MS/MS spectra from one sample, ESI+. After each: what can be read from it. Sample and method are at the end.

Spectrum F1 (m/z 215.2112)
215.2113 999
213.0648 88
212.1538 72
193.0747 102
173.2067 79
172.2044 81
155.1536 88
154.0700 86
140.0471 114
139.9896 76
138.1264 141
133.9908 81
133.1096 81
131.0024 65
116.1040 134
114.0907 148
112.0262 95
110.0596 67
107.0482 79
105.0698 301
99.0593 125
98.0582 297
Neutral losses: HNCO to 172.2044. Small ions: 172.2044 C11H26N+, 155.1536 C9H19N2+. Retention 9.4 min.

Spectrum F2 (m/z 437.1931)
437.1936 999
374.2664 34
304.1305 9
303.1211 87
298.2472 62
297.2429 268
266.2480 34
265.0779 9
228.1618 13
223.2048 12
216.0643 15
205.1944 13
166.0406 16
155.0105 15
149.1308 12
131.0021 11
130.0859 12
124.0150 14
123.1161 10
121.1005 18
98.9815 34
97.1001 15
Best ion formula, uncertain: C24H30NaO6+. This scan alone may not settle the call. Retention 9.4 min.

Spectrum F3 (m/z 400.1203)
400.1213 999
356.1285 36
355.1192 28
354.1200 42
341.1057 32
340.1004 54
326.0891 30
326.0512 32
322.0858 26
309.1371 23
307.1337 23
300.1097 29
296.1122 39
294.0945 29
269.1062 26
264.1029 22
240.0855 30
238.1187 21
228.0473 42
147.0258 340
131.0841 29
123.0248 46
Neutral losses: CO2 to 356.1285, C2H4O2 to 340.1004. Retention 9.5 min.

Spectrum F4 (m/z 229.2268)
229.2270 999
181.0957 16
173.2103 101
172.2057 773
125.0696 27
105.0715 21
Formula candidates: C13H29N2O+ (42% of fragment height). Small ions: 172.2057 C11H26N+. Retention 9.8 min.

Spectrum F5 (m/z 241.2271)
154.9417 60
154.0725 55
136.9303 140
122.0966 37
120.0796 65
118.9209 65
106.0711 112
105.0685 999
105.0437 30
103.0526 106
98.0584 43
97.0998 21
Formula candidates: C14H29N2O+ (54% of fragment height). Retention 10.0 min.

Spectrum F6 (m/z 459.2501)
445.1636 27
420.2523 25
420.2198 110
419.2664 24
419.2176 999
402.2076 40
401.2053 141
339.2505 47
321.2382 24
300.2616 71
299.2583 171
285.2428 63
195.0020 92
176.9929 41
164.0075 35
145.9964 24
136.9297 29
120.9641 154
Formula candidates: C21H41NaO7P+ (78% of fragment height). Retention 10.0 min.

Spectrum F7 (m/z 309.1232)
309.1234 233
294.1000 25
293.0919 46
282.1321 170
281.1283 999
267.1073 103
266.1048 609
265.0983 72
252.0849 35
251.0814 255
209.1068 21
Formula candidates: C18H17N2O3+ (80% of fragment height); C15H21N2O3S+ (79% of fragment height). Top candidate: [M+H]+ of C18H16N2O3. If C18H17N2O3+: fragments: 293.0919 C17H13N2O3+, 281.1283 C17H17N2O2+, 265.0983 C16H13N2O2+, 251.0814 C15H11N2O2+. Neutral losses: CO to 281.1283. Retention 10.1 min.

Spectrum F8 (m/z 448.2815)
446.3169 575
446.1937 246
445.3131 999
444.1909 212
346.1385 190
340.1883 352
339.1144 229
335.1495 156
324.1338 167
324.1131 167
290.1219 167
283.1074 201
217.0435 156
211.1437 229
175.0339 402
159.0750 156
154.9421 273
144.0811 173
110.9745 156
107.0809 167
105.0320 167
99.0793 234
Best ion formula, uncertain: C22H43NO6P+. This ion alone may not settle the call. Much of the strong signal is not assigned to this ion. Retention 10.5 min.

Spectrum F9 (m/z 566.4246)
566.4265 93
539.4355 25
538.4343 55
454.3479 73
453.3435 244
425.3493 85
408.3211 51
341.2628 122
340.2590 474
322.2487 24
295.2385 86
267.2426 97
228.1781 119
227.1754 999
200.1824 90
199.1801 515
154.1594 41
[M+H]+ of C30H55N5O5; a weak lead is Viscumamide, CCC(C)C1NC(=O)C(CC(C)C)NC(=O)C(C(C)CC)NC(=O)C(CC(C)C)NC(=O)C(CC(C)C)NC1=O or something close to it. Class: Carboxylic acids and derivatives. Retention 10.6 min.
Ranked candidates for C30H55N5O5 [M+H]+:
CC(C)CC1NC(=O)C(CC(C)C)NC(=O)C(CC(C)C)NC(=O)C(CC(C)C)NC(=O)C(CC(C)C)NC1=O: 0.19
Viscumamide, CCC(C)C1NC(=O)C(CC(C)C)NC(=O)C(C(C)CC)NC(=O)C(CC(C)C)NC(=O)C(CC(C)C)NC1=O: 0.13
Clavatustide C, CCC(C)C1NC(=O)C(CC(C)C)NC(=O)C(CC(C)C)NC(=O)C(CC(C)C)NC(=O)C(C(C)CC)NC1=O: 0.07
Cyclo-(L-Ile-Leu-Leu-Leu-Leu), CCC(C)C1NC(=O)C(CC(C)C)NC(=O)C(CC(C)C)NC(=O)C(CC(C)C)NC(=O)C(CC(C)C)NC1=O: 0.07
something else: 0.54
Peak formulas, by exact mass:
566.4265 C30H56N5O5+ (precursor)
538.4343 C29H56N5O4+ (loss of CO)
340.2590 C18H34N3O3+
267.2426 C16H31N2O+
199.1801 C11H23N2O+
154.1594 C10H20N+

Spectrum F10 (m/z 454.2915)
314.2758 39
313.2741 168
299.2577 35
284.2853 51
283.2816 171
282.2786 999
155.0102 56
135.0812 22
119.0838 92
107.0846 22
Probably LPE 16:0, C21H44NO7P, as [M+H]+. Retention 10.6 min.
Peak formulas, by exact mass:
313.2741 C19H37O3+
282.2786 C18H36NO+
119.0838 C9H11+

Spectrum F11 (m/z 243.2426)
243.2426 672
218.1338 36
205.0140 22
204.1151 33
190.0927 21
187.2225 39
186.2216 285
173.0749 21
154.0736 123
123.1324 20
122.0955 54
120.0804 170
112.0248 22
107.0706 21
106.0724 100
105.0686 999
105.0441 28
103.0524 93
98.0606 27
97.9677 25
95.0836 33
Formula candidates: C14H31N2O+ (60% of fragment height). Retention 10.6 min.

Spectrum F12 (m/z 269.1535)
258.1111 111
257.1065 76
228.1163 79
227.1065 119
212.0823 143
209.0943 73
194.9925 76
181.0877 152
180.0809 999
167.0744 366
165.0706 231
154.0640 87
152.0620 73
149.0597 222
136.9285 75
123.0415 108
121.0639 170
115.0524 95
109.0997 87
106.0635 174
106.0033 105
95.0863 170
Neutral losses: C3H6 to 227.1065. Small ions: 95.0863 C7H11+. Retention 10.7 min.

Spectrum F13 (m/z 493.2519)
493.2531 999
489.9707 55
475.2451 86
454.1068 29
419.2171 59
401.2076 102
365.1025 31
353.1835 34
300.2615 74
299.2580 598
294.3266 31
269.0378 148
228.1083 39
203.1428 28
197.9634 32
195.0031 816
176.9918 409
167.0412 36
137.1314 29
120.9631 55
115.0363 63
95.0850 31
Probably LPG 15:0, C21H43O9P, as [M+Na]+. Retention 10.7 min.
Peak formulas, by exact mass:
493.2531 C21H43NaO9P+ (precursor)
475.2451 C21H41NaO8P+ (loss of H2O)
353.1835 C19H30O4P+
299.2580 C18H35O3+
115.0363 C3H8NaO3+

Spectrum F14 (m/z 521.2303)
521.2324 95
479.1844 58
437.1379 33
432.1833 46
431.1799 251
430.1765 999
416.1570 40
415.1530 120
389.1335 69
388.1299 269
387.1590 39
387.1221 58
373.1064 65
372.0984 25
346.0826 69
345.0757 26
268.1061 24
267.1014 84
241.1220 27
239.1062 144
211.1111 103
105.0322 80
Formula candidates: C34H33O5+ (100% of fragment height). Retention 11.1 min.

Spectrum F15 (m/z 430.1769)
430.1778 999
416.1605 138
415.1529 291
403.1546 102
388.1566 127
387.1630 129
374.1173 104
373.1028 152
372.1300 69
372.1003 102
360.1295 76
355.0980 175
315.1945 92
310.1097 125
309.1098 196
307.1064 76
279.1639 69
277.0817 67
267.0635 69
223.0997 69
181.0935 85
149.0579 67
Formula candidates: C22H28N3O4S+ (92% of fragment height). Neutral losses: C4H8 to 374.1173. Retention 11.1 min.

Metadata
Source: Photorhabdus or Xenorhabdus
Mass spectrometer: impact
Study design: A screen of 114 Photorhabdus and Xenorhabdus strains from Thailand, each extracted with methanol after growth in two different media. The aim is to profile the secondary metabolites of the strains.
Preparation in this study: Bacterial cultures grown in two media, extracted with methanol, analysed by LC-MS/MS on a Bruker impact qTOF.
Extract: methanol
Method: Bruker impact qTOF LC-MS/MS
Material: bacterial culture extract
Data set: PhotoXeno Thai screen
